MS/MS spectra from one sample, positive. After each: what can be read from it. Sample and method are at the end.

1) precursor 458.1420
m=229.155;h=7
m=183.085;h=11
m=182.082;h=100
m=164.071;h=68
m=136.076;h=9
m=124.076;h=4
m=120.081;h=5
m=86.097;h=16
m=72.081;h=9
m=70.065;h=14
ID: Formula candidates: C19H28N3O6S2+ (score 0.22, explains 95%). By mass alone: 136.076 C8H10NO+, 120.081 C8H10N+, 86.097 C5H12N+, 72.081 C4H10N+, 70.065 C4H8N+. Often a marker: 86.097 (leucine or isoleucine immonium); isomers are possible. Observed at 2.5 min.

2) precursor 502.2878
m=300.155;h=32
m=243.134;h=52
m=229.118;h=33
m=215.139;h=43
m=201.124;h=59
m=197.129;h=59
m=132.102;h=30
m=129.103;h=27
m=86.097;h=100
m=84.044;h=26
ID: Best ion formula, uncertain: C22H40N5O8+. (p = 0.80). Observed at 2.7 min.
Assigned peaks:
- m/z 84.044 C4H6NO+
- m/z 86.097 C5H12N+
- m/z 129.103 C6H13N2O+
- m/z 132.102 C6H14NO2+
- m/z 197.129 C10H17N2O2+
- m/z 201.124 C9H17N2O3+
- m/z 215.139 C10H19N2O3+
- m/z 229.118 C10H17N2O4+
- m/z 243.134 C11H19N2O4+
- m/z 300.155 C13H22N3O5+

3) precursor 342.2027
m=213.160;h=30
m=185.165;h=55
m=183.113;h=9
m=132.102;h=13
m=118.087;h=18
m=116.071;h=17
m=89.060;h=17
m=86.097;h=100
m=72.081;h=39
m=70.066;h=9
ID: C16H28N3O5+; most likely C16H27N3O5 as [M+H]+. No structure assigned. A better scan would help confirm this. (p = 0.77). Observed at 2.8 min.
Assigned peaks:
- m/z 70.066 C4H8N+
- m/z 72.081 C4H10N+
- m/z 86.097 C5H12N+
- m/z 89.060 C4H9O2+
- m/z 116.071 C5H10NO2+
- m/z 118.087 C5H12NO2+
- m/z 132.102 C6H14NO2+
- m/z 183.113 C9H15N2O2+
- m/z 185.165 C10H21N2O+
- m/z 213.160 C11H21N2O2+
Candidates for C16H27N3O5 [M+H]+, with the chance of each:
- 8% CC(C)CC(NC(=O)C(NC(=O)C1CCC(=O)N1)C(C)C)C(=O)O (in silico)
- 4% CCC(C)C(NC(=O)C(NC(=O)C1CCC(=O)N1)C(C)C)C(=O)O (in silico)
- 88% other

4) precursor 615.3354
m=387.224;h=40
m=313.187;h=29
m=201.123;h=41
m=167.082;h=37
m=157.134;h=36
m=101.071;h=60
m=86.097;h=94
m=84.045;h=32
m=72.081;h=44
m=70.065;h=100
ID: C27H47N6O10+; most likely C27H46N6O10 as [M+H]+. No structure assigned. Class: Polypeptides. (p = 0.90). Observed at 2.8 min.
Assigned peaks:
- m/z 70.065 C4H8N+
- m/z 72.081 C4H10N+
- m/z 84.045 C4H6NO+
- m/z 86.097 C5H12N+
- m/z 101.071 C4H9N2O+
- m/z 157.134 C8H17N2O+
- m/z 167.082 C8H11N2O2+
- m/z 201.123 C9H17N2O3+

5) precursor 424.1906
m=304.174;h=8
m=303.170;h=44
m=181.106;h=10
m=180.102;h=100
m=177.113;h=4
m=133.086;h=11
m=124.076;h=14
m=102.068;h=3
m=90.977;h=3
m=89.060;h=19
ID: Formula candidates: C20H30N3O5S+ (score 0.60, explains 87%). Top candidate: [M+H]+ of C20H29N3O5S. Assuming C20H30N3O5S+: peaks explained: 303.170 C17H23N2O3+, 180.102 C10H14NO2+, 124.076 C7H10NO+. Observed at 3.0 min.

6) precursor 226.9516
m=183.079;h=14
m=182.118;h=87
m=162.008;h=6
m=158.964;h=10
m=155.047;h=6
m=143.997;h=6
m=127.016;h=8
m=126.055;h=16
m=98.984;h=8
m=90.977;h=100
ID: Reads as inorganic or metal-containing ion. A better scan would help confirm this. (p = 0.78). Observed at 3.0 min.

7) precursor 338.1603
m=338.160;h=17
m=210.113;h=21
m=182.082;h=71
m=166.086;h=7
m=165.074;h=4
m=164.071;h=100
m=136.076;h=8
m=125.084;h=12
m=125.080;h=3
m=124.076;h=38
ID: Best ion formula, uncertain: C17H24NO6+. (p = 0.82). Observed at 3.1 min.
Assigned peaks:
- m/z 124.076 C7H10NO+
- m/z 136.076 C8H10NO+
- m/z 164.071 C9H10NO2+
- m/z 166.086 C9H12NO2+
- m/z 182.082 C9H12NO3+
- m/z 210.113 C11H16NO3+
- m/z 338.160 precursor

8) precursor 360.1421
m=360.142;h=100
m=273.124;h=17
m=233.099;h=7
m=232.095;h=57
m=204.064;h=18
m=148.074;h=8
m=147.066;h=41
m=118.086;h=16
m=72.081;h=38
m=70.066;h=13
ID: Best ion formula, uncertain: C17H23NNaO6+. (p = 0.75). Observed at 3.1 min.
Assigned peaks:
- m/z 70.066 C4H8N+
- m/z 72.081 C4H10N+
- m/z 118.086 C5H12NO2+
- m/z 147.066 C6H11O4+
- m/z 148.074 C7H11NNaO+
- m/z 204.064 C9H11NNaO3+
- m/z 232.095 C11H15NNaO3+
- m/z 360.142 precursor

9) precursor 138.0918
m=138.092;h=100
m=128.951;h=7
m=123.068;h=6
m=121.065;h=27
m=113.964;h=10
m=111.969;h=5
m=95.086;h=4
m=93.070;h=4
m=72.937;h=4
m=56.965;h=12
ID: Best ion formula, uncertain: C8H12NO+. Observed at 3.1 min.

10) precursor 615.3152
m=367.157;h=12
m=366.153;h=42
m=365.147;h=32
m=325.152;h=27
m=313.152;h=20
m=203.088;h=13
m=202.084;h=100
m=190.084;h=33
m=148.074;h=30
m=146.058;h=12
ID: [M+Na]+ of C33H44N4O6; best candidate, uncertain: Urobilinogen, CCC1=C(C)C(Cc2[nH]c(Cc3[nH]c(CC4NC(=O)C(C)=C4CC)c(C)c3CCC(=O)O)c(CCC(=O)O)c2C)NC1=O. (p = 0.63). Observed at 3.4 min.
Assigned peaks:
- m/z 146.058 C7H9NNaO+
- m/z 148.074 C7H11NNaO+
- m/z 190.084 C9H13NNaO2+
- m/z 202.084 C10H13NNaO2+
- m/z 313.152 C16H22N2NaO3+
- m/z 365.147 C19H22N2NaO4+
- m/z 366.153 C14H23N4NaO6+•
Candidates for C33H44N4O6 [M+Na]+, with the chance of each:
- 63% Urobilinogen, CCC1=C(C)C(Cc2[nH]c(Cc3[nH]c(CC4NC(=O)C(C)=C4CC)c(C)c3CCC(=O)O)c(CCC(=O)O)c2C)NC1=O
- 4% CCC1=C(C)C(Cc2[nH]c(Cc3[nH]c(CC4NC(=O)C(CC)=C4C)c(C)c3CCC(=O)O)c(CCC(=O)O)c2C)NC1=O
- 33% other

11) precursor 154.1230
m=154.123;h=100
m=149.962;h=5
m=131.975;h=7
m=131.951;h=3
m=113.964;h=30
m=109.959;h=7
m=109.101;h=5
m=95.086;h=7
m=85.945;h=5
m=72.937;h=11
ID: Best ion formula, uncertain: C9H16NO+. A better scan would help confirm this. Observed at 3.5 min.

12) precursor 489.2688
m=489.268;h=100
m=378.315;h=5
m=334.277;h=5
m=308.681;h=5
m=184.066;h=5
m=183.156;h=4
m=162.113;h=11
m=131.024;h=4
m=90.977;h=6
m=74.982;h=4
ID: Ion formula C23H38N4NaO6+; adduct and structure open. This ion alone may not settle the call. Observed at 3.5 min.

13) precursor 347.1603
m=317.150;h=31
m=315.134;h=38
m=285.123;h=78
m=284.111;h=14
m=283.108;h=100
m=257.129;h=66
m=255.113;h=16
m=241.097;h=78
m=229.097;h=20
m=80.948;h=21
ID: Best ion formula, uncertain: C18H23N2O5+. (p = 0.60). Observed at 3.7 min.
Assigned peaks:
- m/z 229.097 C13H13N2O2+
- m/z 241.097 C14H13N2O2+
- m/z 255.113 C15H15N2O2+ (C3H8O3 lost)
- m/z 257.129 C15H17N2O2+ (C3H6O3 lost)
- m/z 283.108 C16H15N2O3+ (C2H8O2 lost)
- m/z 285.123 C16H17N2O3+ (C2H6O2 lost)
- m/z 315.134 C17H19N2O4+ (CH4O lost)
- m/z 317.150 C17H21N2O4+ (CH2O lost)

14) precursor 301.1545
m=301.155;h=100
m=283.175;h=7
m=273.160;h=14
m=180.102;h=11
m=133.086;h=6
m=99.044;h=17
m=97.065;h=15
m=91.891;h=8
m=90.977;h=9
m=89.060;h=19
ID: Ion formula C17H21N2O3+; adduct and structure open. A better scan would help confirm this. (p = 0.92). Observed at 3.9 min.
Assigned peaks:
- m/z 97.065 C6H9O+
- m/z 99.044 C5H7O2+
- m/z 180.102 C10H14NO2+
- m/z 273.160 C16H21N2O2+ (CO lost)
- m/z 301.155 precursor

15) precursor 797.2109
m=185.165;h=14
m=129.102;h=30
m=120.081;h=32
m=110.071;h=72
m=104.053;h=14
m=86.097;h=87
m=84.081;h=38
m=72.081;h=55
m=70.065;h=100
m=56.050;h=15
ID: By mass alone: 129.102 C6H13N2O+, 120.081 C8H10N+, 110.071 C5H8N3+, 86.097 C5H12N+, 84.081 C5H10N+, 72.081 C4H10N+, 70.065 C4H8N+, 56.050 C3H6N+. Often a marker: 120.081 (phenylalanine immonium), 110.071 (histidine immonium), 86.097 (leucine or isoleucine immonium); isomers are possible. Observed at 3.9 min.

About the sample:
Organism: Homo sapiens
Acquired on: Q Exactive
Study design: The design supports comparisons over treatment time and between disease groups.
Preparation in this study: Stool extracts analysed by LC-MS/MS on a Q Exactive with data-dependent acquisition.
This injection: material: feces; time: week 0; clinical group: ulcerative colitis
Dataset: Untargeted Metabolomics Samples UCSD
MassIVE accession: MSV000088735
